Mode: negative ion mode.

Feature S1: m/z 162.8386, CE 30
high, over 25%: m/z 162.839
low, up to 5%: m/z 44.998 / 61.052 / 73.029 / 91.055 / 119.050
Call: No confident match or formula. Eluted at 4.1 min.

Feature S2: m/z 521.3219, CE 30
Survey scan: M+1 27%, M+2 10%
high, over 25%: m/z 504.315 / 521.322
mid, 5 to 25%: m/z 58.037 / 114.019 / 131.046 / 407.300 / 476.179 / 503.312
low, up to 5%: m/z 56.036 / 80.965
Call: Composition C28H45N2O7-; not identified further. Much of the strong signal is not assigned to this ion. Eluted at 4.1 min.

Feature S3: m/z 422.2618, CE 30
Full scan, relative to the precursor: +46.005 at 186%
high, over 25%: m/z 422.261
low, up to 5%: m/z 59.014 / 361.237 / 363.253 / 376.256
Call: Composition C24H37O6-; not identified further. What was isolated is the M+1 isotope of that ion. Confidence 0.90. Eluted at 4.1 min.

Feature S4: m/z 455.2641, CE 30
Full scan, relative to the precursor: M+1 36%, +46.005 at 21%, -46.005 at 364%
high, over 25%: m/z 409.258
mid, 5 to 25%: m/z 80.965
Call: Precursor loses CH2O2 to 409.258. Ranked ion formulas (unconfirmed): C24H39O8- 0.87. Eluted at 4.1 min.

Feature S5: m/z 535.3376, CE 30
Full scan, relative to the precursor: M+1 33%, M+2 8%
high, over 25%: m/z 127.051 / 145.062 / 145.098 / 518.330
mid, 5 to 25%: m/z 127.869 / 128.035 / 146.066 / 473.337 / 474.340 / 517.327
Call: Precursor loses H2O to 517.327. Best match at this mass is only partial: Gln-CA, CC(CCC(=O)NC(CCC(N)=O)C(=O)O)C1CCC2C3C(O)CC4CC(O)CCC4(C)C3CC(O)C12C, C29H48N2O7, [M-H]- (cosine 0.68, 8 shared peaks). Eluted at 4.1 min.

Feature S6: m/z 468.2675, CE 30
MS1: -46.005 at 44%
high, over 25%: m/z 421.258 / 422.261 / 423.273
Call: Composition C25H39O8-; not identified further. What was isolated is the M+1 isotope of that ion. Eluted at 4.1 min.

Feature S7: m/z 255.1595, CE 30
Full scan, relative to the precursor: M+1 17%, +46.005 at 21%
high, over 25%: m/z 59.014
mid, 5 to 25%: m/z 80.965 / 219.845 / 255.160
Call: Tentative composition C14H23O4-. Confidence 0.53. Eluted at 4.1 min.
Peak assignments: 255.160 C14H23O4- (precursor) | 59.014 C2H3O2-

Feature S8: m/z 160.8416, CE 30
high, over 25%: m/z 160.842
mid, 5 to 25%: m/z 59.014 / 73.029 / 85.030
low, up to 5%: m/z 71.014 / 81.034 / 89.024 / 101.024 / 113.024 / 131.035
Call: No confident match or formula. Eluted at 4.1 min.

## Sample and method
Source: Mus musculus
Instrument: Thermo Orbitrap Exploris 120
This injection: extract: 80% methanol-water; strain: C57BL/6J; treatment: sodium fluoride (gavage); time: 8 weeks; material: ileal contents; dose: 12 mg/kg
Study: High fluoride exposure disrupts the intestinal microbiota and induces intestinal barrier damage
